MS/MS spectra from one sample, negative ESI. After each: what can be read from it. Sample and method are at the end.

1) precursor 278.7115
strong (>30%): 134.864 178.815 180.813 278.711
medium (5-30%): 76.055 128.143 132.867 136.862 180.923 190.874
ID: Likely inorganic or metal-containing ion. (p = 0.80). Elutes at 0.2 min. Energy setting: 25.

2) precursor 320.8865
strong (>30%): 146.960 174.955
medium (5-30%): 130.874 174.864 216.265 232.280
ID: Likely inorganic or metal-containing ion. (p = 0.80). Elutes at 0.3 min. Energy setting: 25.

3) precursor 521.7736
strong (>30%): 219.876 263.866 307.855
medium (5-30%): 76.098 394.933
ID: Likely inorganic or metal-containing ion. (p = 0.65). Elutes at 0.2 min. Energy setting: 25.

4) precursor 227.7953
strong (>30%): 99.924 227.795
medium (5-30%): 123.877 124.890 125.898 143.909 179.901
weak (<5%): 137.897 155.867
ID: Likely inorganic or metal-containing ion. (p = 0.80) The spectrum may be mixed. Elutes at 0.3 min. Energy setting: 25.

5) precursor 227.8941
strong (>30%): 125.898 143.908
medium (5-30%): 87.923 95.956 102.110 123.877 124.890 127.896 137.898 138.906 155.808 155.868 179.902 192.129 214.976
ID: Likely inorganic or metal-containing ion. (p = 0.80). Elutes at 0.3 min. Energy setting: 25.

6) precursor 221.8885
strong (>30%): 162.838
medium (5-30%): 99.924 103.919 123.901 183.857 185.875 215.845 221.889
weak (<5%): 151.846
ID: Likely inorganic or metal-containing ion. (p = 0.80) The spectrum may be mixed. Elutes at 0.3 min. Energy setting: 25.

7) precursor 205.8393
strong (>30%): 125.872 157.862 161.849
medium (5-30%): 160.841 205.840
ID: Likely inorganic or metal-containing ion. (p = 0.80). Elutes at 0.3 min. Energy setting: 25.

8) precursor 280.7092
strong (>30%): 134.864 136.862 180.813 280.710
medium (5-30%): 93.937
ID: Likely inorganic or metal-containing ion. (p = 0.80). Elutes at 0.3 min. Energy setting: 25.

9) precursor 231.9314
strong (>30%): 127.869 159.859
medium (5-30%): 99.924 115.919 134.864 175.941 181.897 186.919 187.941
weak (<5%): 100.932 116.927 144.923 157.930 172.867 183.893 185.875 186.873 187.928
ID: Likely inorganic or metal-containing ion. (p = 0.80) The spectrum may be mixed. Elutes at 0.3 min. Energy setting: 25.

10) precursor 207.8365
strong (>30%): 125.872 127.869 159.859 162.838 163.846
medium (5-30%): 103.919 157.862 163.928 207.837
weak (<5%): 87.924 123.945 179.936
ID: Likely inorganic or metal-containing ion. (p = 0.80). Elutes at 0.3 min. Energy setting: 25.

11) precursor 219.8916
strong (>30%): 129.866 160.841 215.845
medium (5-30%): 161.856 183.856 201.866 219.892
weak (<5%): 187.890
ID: Likely inorganic or metal-containing ion. (p = 0.80) The spectrum may be mixed. Elutes at 0.3 min. Energy setting: 25.

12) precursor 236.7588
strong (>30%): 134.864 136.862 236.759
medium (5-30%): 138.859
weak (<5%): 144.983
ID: Likely inorganic or metal-containing ion. (p = 0.80). Elutes at 0.3 min. Energy setting: 25.

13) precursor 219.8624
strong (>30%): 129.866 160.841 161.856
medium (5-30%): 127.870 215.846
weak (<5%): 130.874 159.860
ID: Likely inorganic or metal-containing ion. (p = 0.80) The spectrum may be mixed. Elutes at 0.3 min. Energy setting: 25.

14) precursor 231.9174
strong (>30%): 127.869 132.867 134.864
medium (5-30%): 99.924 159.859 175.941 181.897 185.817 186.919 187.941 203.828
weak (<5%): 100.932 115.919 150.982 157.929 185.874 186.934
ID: Likely inorganic or metal-containing ion. (p = 0.80) The spectrum may be mixed. Elutes at 0.2 min. Energy setting: 25.

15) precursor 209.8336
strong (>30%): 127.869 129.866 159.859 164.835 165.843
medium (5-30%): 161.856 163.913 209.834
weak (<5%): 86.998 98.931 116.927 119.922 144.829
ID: Likely inorganic or metal-containing ion. (p = 0.80). Elutes at 0.3 min. Energy setting: 25.

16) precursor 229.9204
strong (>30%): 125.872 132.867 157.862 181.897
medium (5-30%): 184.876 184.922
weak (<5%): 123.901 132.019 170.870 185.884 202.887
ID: Likely inorganic or metal-containing ion. (p = 0.80). Elutes at 0.3 min. Energy setting: 25.

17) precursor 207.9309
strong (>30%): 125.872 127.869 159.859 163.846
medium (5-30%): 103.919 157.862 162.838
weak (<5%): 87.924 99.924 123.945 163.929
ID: Likely inorganic or metal-containing ion. (p = 0.80) The spectrum may be mixed. Elutes at 0.3 min. Energy setting: 25.

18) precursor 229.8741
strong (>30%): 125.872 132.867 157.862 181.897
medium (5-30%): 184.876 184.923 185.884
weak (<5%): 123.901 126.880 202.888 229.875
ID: Likely inorganic or metal-containing ion. (p = 0.80) The spectrum may be mixed. Elutes at 0.3 min. Energy setting: 25.

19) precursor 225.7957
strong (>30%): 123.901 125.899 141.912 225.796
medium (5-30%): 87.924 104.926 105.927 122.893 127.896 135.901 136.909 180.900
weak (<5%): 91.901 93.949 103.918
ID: Likely inorganic or metal-containing ion. (p = 0.80) The spectrum may be mixed. Elutes at 0.2 min. Energy setting: 25.

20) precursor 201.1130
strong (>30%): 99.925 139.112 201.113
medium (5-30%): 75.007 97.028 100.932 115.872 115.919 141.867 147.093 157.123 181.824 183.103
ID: Formula: undetermined. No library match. The spectrum may be mixed. Elutes at 0.3 min. Energy setting: 25.

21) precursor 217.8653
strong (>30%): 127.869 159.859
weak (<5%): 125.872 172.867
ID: Likely inorganic or metal-containing ion. (p = 0.80). Elutes at 0.2 min. Energy setting: 25.

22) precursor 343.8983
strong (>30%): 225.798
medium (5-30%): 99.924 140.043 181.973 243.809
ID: Likely inorganic or metal-containing ion. (p = 0.80). Elutes at 0.3 min. Energy setting: 25.

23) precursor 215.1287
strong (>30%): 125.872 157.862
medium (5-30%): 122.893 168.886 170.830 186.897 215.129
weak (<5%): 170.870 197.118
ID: Ion formula probably C11H19O4-. This scan alone may not settle the call. Much of the strong signal is not assigned to this ion. The spectrum may be mixed. Elutes at 0.3 min. Energy setting: 25.

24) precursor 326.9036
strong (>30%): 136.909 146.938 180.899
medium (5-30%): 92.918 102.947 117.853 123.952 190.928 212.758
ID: Likely inorganic or metal-containing ion. (p = 0.80) The spectrum may be mixed. Elutes at 0.3 min. Energy setting: 25.

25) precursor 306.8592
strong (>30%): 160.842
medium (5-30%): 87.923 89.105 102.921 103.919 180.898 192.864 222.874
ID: Likely inorganic or metal-containing ion. (p = 0.80). Elutes at 0.2 min. Energy setting: 25.

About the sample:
Sample origin: Homo sapiens
Mass spectrometer: Thermo Q Exactive Orbitrap
Sample metadata: material: renal cancer cells; strain: RCC4; genotype: STBD1 knockdown (shSTBD1); extract: methanol-chloroform lipid extraction; method: negative ion mode; medium: DMEM with 10% fetal bovine serum
Title: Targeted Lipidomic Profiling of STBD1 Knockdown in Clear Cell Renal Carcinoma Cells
